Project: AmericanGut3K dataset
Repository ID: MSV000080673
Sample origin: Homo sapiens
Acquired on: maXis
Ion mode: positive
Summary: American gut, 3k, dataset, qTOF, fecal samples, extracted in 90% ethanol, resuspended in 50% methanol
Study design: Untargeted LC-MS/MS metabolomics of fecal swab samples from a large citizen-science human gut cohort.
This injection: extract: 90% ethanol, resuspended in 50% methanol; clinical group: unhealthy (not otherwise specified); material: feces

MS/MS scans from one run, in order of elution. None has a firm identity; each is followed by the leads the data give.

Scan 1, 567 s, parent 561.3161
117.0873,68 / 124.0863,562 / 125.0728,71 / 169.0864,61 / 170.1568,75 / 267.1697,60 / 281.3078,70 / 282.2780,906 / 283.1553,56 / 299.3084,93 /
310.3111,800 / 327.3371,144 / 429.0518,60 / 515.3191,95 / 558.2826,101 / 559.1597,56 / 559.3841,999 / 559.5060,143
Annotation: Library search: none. Formula: undetermined. Fragments with one fitting formula: 169.0864 C9H13O3+, 124.0863 C6H10N3+.

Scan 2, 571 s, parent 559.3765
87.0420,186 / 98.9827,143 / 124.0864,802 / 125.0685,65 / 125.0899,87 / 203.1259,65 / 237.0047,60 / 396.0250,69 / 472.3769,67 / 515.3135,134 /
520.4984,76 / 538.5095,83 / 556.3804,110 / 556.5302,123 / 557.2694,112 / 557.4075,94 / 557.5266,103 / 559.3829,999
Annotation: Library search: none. Formula: undetermined. Fragments with one fitting formula: 124.0864 C6H10N3+.

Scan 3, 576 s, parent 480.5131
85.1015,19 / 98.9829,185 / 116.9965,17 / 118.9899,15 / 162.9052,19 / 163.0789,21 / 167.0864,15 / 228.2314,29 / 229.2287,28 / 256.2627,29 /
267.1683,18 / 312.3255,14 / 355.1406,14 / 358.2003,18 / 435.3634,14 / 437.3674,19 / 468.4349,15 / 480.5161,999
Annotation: Ion formula probably C32H66NO+.

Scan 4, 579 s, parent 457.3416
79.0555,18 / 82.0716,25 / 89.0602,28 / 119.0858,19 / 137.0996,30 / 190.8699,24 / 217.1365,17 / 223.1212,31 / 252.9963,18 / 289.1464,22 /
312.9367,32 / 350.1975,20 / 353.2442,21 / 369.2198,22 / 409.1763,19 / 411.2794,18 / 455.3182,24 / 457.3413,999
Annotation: Ion formula probably C28H45N2O3+. A better scan would help confirm this.

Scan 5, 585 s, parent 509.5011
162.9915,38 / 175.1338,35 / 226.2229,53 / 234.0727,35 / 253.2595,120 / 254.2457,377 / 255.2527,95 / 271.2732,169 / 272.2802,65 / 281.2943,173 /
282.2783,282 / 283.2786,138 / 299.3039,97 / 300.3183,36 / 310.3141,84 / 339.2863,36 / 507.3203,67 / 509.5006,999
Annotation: Ion C32H65N2O2+, likely [M+H]+ of C32H64N2O2; structure open. A better scan would help confirm this. Estimated probability 0.75.
Peak formulas, by exact mass: m/z 254.2457 C16H32NO+; m/z 271.2732 C16H35N2O+; m/z 281.2943 C18H37N2+; m/z 282.2783 C18H36NO+; m/z 299.3039 C18H39N2O+; m/z 509.5006 precursor
Ranked candidates for C32H64N2O2 [M+H]+: 0.47 N-[2-(tetradecanoylamino)ethyl]hexadecanamide, CCCCCCCCCCCCCCCC(=O)NCCNC(=O)CCCCCCCCCCCCC; 0.53 other

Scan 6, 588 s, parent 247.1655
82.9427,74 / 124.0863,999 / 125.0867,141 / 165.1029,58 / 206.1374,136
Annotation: Ion formula probably C12H19N6+. A better scan would help confirm this. Estimated probability 0.88.
Peak formulas, by exact mass: m/z 124.0863 C6H10N3+

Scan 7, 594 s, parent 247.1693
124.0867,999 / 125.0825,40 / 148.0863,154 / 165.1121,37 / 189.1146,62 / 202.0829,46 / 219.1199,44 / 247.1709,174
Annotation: Ion formula probably C16H23O2+. A better scan would help confirm this. Some main peaks are unassigned, so the spectrum may be mixed.

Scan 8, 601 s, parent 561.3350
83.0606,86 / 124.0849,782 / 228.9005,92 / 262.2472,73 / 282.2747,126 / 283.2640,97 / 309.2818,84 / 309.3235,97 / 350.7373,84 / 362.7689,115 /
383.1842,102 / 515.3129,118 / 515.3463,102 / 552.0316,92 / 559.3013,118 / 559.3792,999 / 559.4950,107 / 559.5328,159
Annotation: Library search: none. Formula: undetermined. Fragments with one fitting formula: 83.0606 C4H7N2+.

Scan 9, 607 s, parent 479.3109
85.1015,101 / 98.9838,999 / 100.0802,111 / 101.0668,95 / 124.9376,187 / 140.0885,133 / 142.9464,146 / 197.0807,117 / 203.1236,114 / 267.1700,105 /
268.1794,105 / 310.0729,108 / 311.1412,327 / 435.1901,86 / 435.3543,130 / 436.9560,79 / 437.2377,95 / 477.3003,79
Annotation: Ion formula probably C24H48O7P+. A better scan would help confirm this. Estimated probability 0.70.
Peak formulas, by exact mass: m/z 85.1015 C6H13+; m/z 98.9838 H4O4P+; m/z 197.0807 C10H13O4+; m/z 267.1700 C12H28O4P+

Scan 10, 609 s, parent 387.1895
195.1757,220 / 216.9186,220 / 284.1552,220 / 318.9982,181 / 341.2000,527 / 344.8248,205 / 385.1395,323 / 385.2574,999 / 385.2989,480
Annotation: Ion formula probably C21H27N2O5+. A better scan would help confirm this.

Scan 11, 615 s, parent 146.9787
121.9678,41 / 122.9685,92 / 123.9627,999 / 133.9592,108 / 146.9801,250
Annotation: Likely inorganic or metal-containing ion. Estimated probability 0.80.

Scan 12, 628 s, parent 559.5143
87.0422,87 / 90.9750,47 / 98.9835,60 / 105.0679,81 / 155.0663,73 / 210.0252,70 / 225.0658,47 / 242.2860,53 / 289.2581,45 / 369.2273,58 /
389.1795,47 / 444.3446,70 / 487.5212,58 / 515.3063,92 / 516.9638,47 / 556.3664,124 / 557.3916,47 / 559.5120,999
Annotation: Ion formula probably C34H68N2NaO2+. Another ion of the same compound would help confirm this.

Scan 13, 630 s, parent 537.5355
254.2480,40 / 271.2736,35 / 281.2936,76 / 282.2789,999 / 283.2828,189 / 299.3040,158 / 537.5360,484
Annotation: Tentatively N-[2-(hexadecanoylamino)ethyl]hexadecanamide, CCCCCCCCCCCCCCCC(=O)NCCNC(=O)CCCCCCCCCCCCCCC or a related isomer (C34H68N2O2, [M+H]+). Likely class: Fatty Acyls. Estimated probability 0.66.
Peak formulas, by exact mass: m/z 254.2480 C16H32NO+; m/z 281.2936 C18H37N2+; m/z 282.2789 C18H36NO+; m/z 299.3040 C18H39N2O+; m/z 537.5360 precursor
Ranked candidates for C34H68N2O2 [M+H]+: 0.66 N-[2-(hexadecanoylamino)ethyl]hexadecanamide, CCCCCCCCCCCCCCCC(=O)NCCNC(=O)CCCCCCCCCCCCCCC; 0.34 other
